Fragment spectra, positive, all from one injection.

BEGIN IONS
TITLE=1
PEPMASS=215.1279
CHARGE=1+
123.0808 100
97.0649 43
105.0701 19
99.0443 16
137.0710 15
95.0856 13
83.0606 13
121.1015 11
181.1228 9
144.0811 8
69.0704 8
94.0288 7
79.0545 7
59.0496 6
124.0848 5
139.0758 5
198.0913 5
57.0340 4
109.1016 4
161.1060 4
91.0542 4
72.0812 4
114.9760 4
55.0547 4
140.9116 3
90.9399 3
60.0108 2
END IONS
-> Formula candidates: C11H19O4+, score 0.60. Assuming C11H19O4+: assigned ions: 139.0758 C8H11O2+, 123.0808 C8H11O+, 121.1015 C9H13+, 109.1016 C8H13+, 105.0701 C8H9+, 99.0443 C5H7O2+, 97.0649 C6H9O+, 95.0856 C7H11+, 91.0542 C7H7+, 79.0545 C6H7+, 69.0704 C5H9+, 59.0496 C3H7O+, 57.0340 C3H5O+. Retention time: 205 s.

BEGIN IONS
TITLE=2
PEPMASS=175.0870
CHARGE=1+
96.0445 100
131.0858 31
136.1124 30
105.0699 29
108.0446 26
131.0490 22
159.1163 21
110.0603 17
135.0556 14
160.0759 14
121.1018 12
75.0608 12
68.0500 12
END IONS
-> C10H11N2O+; most likely C10H10N2O as [M+H]+. No structure assigned. (p = 0.75). Retention time: 206 s.
Fragment ions: 135.0556 = C7H7N2O+ loss of C3H4; 131.0490 = C9H7O+ loss of CH4N2; 110.0603 = C6H8NO+ loss of C4H3N; 108.0446 = C6H6NO+ loss of C4H5N; 105.0699 = C8H9+ loss of C2H2N2O; 96.0445 = C5H6NO+ loss of C5H5N; 68.0500 = C4H6N+
Ranked candidates for C10H10N2O [M+H]+: 0.41 N-but-3-ynylpyridine-3-carboxamide, C#CCCNC(=O)c1cccnc1; 0.59 something else

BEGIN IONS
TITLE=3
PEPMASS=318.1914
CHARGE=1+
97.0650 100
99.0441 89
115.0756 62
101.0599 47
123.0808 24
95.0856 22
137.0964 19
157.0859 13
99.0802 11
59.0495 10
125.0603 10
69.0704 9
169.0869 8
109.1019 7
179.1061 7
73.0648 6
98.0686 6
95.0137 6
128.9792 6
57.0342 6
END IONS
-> C15H28NO6+; most likely C15H24O6 as [M+NH4]+. No structure assigned. (p = 0.90). Retention time: 207 s.
Fragment ions: 169.0869 = C9H13O3+; 157.0859 = C8H13O3+; 137.0964 = C9H13O+; 125.0603 = C7H9O2+; 123.0808 = C8H11O+; 115.0756 = C6H11O2+; 109.1019 = C8H13+; 101.0599 = C5H9O2+; 99.0802 = C6H11O+; 99.0441 = C5H7O2+; 97.0650 = C6H9O+; 95.0856 = C7H11+; 95.0137 = C5H3O2+; 73.0648 = C4H9O+; 69.0704 = C5H9+; 59.0495 = C3H7O+; 57.0342 = C3H5O+
Ranked candidates for C15H24O6 [M+NH4]+: 0.11 CC=COC1C(C2COC(C)(C)O2)OC2OC(C)(C)OC21; 0.89 something else

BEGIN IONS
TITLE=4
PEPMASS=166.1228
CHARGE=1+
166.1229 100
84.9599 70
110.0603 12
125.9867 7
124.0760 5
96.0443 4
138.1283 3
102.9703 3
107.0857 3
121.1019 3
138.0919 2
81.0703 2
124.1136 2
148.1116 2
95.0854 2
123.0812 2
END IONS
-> Tentative composition C10H16NO+. Retention time: 208 s.

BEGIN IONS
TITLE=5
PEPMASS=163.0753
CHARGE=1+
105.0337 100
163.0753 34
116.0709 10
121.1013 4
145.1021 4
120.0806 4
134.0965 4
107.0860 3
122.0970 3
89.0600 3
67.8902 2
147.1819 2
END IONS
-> C10H11O2+; most likely C10H10O2 as [M+H]+. No structure assigned. This scan alone may not settle the call. (p = 0.80). Retention time: 213 s.
Fragment ions: 163.0753 = precursor; 105.0337 = C7H5O+ loss of C3H6O
Ranked candidates for C10H10O2 [M+H]+: 0.23 Allyl benzoate, C=CCOC(=O)c1ccccc1; 0.11 Benzoylacetone, CC(=O)CC(=O)c1ccccc1; 0.10 1-(7-methoxycyclohepta-1,3,4,6-tetraen-1-yl)ethanone, COC1=CC=C=CC=C1C(C)=O; 0.56 something else

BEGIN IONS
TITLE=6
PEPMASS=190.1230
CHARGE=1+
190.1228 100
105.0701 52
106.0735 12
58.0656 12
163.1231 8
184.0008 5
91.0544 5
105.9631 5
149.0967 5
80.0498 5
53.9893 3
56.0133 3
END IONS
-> C12H16NO+; most likely C12H15NO as [M+H]+. No structure assigned. (p = 0.70). Retention time: 214 s.
Fragment ions: 190.1228 = precursor; 149.0967 = C10H13O+ loss of C2H3N; 105.0701 = C8H9+ loss of C4H7NO; 91.0544 = C7H7+ loss of C5H9NO; 80.0498 = C5H6N+; 58.0656 = C3H8N+; 56.0133 = C2H2NO+

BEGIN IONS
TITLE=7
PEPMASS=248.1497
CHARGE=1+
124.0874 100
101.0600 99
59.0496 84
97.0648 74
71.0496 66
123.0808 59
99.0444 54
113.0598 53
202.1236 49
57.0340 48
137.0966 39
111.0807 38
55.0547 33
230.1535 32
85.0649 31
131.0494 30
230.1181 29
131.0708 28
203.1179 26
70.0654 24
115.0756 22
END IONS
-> Tentative composition C11H22NO5+. (p = 0.67). Retention time: 216 s.
Fragment ions: 137.0966 = C9H13O+; 131.0708 = C6H11O3+; 131.0494 = C9H7O+; 123.0808 = C8H11O+; 115.0756 = C6H11O2+; 113.0598 = C6H9O2+; 111.0807 = C7H11O+; 101.0600 = C5H9O2+; 99.0444 = C5H7O2+; 97.0648 = C6H9O+; 85.0649 = C5H9O+; 71.0496 = C4H7O+; 59.0496 = C3H7O+; 57.0340 = C3H5O+; 55.0547 = C4H7+

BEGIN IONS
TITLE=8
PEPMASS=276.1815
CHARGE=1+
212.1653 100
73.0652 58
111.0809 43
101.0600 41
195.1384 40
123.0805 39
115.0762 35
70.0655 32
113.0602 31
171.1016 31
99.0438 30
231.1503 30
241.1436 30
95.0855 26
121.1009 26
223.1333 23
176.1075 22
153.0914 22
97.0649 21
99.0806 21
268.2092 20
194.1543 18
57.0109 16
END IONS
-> The ion is C13H26NO5+. This scan alone may not settle the call. (p = 0.92). Retention time: 217 s.
Fragment ions: 241.1436 = C13H21O4+ loss of H2O + NH3; 223.1333 = C13H19O3+ loss of 2 H2O + NH3; 212.1653 = C12H22NO2+ loss of CH2O2 + H2O; 195.1384 = C12H19O2+ loss of CH7NO3; 194.1543 = C12H20NO+ loss of CH6O4; 176.1075 = C11H14NO+; 171.1016 = C9H15O3+; 123.0805 = C8H11O+; 121.1009 = C9H13+; 115.0762 = C6H11O2+; 113.0602 = C6H9O2+; 111.0809 = C7H11O+; 101.0600 = C5H9O2+; 99.0806 = C6H11O+; 99.0438 = C5H7O2+; 97.0649 = C6H9O+; 95.0855 = C7H11+; 73.0652 = C4H9O+

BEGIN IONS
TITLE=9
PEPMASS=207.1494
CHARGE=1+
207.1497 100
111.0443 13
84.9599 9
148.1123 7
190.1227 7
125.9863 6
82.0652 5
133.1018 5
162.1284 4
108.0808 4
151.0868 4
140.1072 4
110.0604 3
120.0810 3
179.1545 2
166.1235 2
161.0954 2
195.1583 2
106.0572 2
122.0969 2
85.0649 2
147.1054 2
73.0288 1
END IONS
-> The ion is C12H19N2O+. (p = 0.90). Retention time: 219 s.
Fragment ions: 207.1497 = precursor; 190.1227 = C12H16NO+ loss of NH3; 179.1545 = C11H19N2+ loss of CO; 166.1235 = C10H16NO+ loss of C2H3N; 162.1284 = C11H16N+ loss of CH3NO; 151.0868 = C8H11N2O+ loss of C4H8; 148.1123 = C10H14N+ loss of C2H5NO; 147.1054 = C10H13N+•; 140.1072 = C8H14NO+ loss of C4H5N; 133.1018 = C10H13+ loss of C2H6N2O; 122.0969 = C8H12N+ loss of C4H7NO; 120.0810 = C8H10N+ loss of C4H9NO; 110.0604 = C6H8NO+ loss of C6H11N; 108.0808 = C7H10N+ loss of C5H9NO; 85.0649 = C5H9O+; 82.0652 = C5H8N+

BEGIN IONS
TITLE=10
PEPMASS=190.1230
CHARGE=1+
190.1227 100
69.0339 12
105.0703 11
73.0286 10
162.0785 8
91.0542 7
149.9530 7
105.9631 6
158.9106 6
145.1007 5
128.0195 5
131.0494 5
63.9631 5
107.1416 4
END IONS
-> The ion is C12H16NO+. Retention time: 219 s.

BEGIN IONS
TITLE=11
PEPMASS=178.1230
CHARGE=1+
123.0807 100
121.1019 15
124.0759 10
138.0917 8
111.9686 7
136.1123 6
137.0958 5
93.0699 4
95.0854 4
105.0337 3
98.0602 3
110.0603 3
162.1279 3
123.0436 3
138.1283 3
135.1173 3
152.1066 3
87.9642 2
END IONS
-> C11H16NO+; most likely C11H15NO as [M+H]+. No structure assigned. (p = 0.75). Retention time: 220 s.
Fragment ions: 138.0917 = C8H12NO+ loss of C3H4; 137.0958 = C9H13O+ loss of C2H3N; 136.1123 = C9H14N+ loss of C2H2O; 124.0759 = C7H10NO+ loss of C4H6; 123.0807 = C8H11O+ loss of C3H5N; 121.1019 = C9H13+ loss of C2H3NO

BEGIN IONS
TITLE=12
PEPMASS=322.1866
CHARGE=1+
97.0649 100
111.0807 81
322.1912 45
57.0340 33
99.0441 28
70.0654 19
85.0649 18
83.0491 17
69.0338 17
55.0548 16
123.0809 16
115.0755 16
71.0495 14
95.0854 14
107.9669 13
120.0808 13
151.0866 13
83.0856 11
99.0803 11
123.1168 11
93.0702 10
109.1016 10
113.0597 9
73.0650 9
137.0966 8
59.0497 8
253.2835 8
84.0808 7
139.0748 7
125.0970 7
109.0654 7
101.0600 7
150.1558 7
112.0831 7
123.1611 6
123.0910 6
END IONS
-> C14H28NO7+; most likely C14H24O7 as [M+NH4]+. No structure assigned. (p = 0.82). Retention time: 222 s.
Fragment ions: 139.0748 = C8H11O2+; 137.0966 = C9H13O+; 125.0970 = C8H13O+; 123.1168 = C9H15+; 123.0809 = C8H11O+; 115.0755 = C6H11O2+; 113.0597 = C6H9O2+; 111.0807 = C7H11O+; 109.1016 = C8H13+; 109.0654 = C7H9O+; 101.0600 = C5H9O2+; 99.0803 = C6H11O+; 99.0441 = C5H7O2+; 97.0649 = C6H9O+; 95.0854 = C7H11+; 93.0702 = C7H9+; 85.0649 = C5H9O+; 83.0856 = C6H11+; 83.0491 = C5H7O+; 73.0650 = C4H9O+; 71.0495 = C4H7O+; 69.0338 = C4H5O+; 59.0497 = C3H7O+; 57.0340 = C3H5O+; 55.0548 = C4H7+

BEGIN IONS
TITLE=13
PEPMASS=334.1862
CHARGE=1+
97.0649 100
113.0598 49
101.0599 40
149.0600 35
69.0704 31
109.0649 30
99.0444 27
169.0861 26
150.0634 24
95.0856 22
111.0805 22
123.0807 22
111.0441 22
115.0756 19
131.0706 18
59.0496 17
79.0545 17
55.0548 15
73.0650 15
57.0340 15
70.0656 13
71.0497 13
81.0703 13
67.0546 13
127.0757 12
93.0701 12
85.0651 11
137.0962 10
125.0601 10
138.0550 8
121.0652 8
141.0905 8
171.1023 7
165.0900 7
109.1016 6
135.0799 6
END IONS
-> C15H28NO7+; most likely C15H24O7 as [M+NH4]+. No structure assigned. (p = 0.90). Retention time: 223 s.
Fragment ions: 171.1023 = C9H15O3+; 169.0861 = C9H13O3+; 149.0600 = C9H9O2+; 141.0905 = C8H13O2+; 137.0962 = C9H13O+; 135.0799 = C9H11O+; 131.0706 = C6H11O3+; 127.0757 = C7H11O2+; 125.0601 = C7H9O2+; 123.0807 = C8H11O+; 121.0652 = C8H9O+; 115.0756 = C6H11O2+; 113.0598 = C6H9O2+; 111.0805 = C7H11O+; 111.0441 = C6H7O2+; 109.1016 = C8H13+; 109.0649 = C7H9O+; 101.0599 = C5H9O2+; 99.0444 = C5H7O2+; 97.0649 = C6H9O+; 95.0856 = C7H11+; 93.0701 = C7H9+; 85.0651 = C5H9O+; 81.0703 = C6H9+; 79.0545 = C6H7+; 73.0650 = C4H9O+; 71.0497 = C4H7O+; 69.0704 = C5H9+; 67.0546 = C5H7+; 59.0496 = C3H7O+; 57.0340 = C3H5O+; 55.0548 = C4H7+
Ranked candidates for C15H24O7 [M+NH4]+: 0.11 CC1(C)OCC(C2OC(C)(C)OC2C2OC(C)(C)OC2=O)O1; 0.89 something else

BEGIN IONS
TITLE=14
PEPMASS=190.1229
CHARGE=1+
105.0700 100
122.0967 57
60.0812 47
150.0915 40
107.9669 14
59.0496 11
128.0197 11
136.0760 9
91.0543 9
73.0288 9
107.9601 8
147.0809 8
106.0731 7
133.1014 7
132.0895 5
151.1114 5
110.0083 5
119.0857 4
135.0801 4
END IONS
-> C12H16NO+; most likely C12H15NO as [M+H]+. No structure assigned. (p = 0.78). Retention time: 223 s.
Fragment ions: 151.1114 = C10H15O+ loss of C2HN; 150.0915 = C9H12NO+ loss of C3H4; 147.0809 = C10H11O+ loss of C2H5N; 136.0760 = C8H10NO+ loss of C4H6; 135.0801 = C9H11O+ loss of C3H5N; 133.1014 = C10H13+ loss of C2H3NO; 122.0967 = C8H12N+ loss of C4H4O; 119.0857 = C9H11+ loss of C3H5NO; 105.0700 = C8H9+ loss of C4H7NO; 91.0543 = C7H7+ loss of C5H9NO; 60.0812 = C3H10N+; 59.0496 = C3H7O+

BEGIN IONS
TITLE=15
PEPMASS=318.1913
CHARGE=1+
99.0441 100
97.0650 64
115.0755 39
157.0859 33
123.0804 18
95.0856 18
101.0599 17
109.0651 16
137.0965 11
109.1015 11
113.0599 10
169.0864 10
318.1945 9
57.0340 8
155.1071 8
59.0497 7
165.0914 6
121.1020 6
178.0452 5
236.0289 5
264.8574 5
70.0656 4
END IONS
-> C15H28NO6+; most likely C15H24O6 as [M+NH4]+. No structure assigned. (p = 0.89). Retention time: 223 s.
Fragment ions: 318.1945 = precursor; 169.0864 = C9H13O3+; 165.0914 = C10H13O2+; 157.0859 = C8H13O3+; 155.1071 = C9H15O2+; 137.0965 = C9H13O+; 123.0804 = C8H11O+; 121.1020 = C9H13+; 115.0755 = C6H11O2+; 113.0599 = C6H9O2+; 109.1015 = C8H13+; 109.0651 = C7H9O+; 101.0599 = C5H9O2+; 99.0441 = C5H7O2+; 97.0650 = C6H9O+; 95.0856 = C7H11+; 59.0497 = C3H7O+; 57.0340 = C3H5O+
Ranked candidates for C15H24O6 [M+NH4]+: 0.11 CC=COC1C(C2COC(C)(C)O2)OC2OC(C)(C)OC21; 0.89 something else

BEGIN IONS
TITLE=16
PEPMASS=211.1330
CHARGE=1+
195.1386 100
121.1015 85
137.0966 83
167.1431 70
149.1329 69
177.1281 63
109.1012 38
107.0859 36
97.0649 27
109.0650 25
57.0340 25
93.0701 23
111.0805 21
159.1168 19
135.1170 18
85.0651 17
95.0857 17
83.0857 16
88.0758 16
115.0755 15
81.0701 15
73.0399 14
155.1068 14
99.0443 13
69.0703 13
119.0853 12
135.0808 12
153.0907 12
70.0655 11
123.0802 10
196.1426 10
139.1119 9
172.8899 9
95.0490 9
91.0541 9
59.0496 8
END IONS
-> Losses from the precursor: CO2 to 167.1431. By mass alone: 159.1168 C12H15+, 155.1068 C9H15O2+, 149.1329 C11H17+, 139.1119 C9H15O+, 137.0966 C9H13O+, 135.1170 C10H15+, 135.0808 C9H11O+, 121.1015 C9H13+, 119.0853 C9H11+, 115.0755 C6H11O2+, 111.0805 C7H11O+, 109.1012 C8H13+, 109.0650 C7H9O+, 107.0859 C8H11+, 99.0443 C5H7O2+, 97.0649 C6H9O+, 95.0857 C7H11+, 95.0490 C6H7O+, 93.0701 C7H9+, 91.0541 C7H7+, 88.0758 C4H10NO+, 85.0651 C5H9O+, 83.0857 C6H11+, 81.0701 C6H9+, 69.0703 C5H9+, 59.0496 C3H7O+, 57.0340 C3H5O+. Retention time: 227 s.

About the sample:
Organism or sample type: Homo sapiens
Mass spectrometer: Q Exactive
Sample: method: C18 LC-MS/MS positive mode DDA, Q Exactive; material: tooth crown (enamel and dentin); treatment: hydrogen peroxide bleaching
Project: phase 3 300 human teeth samples
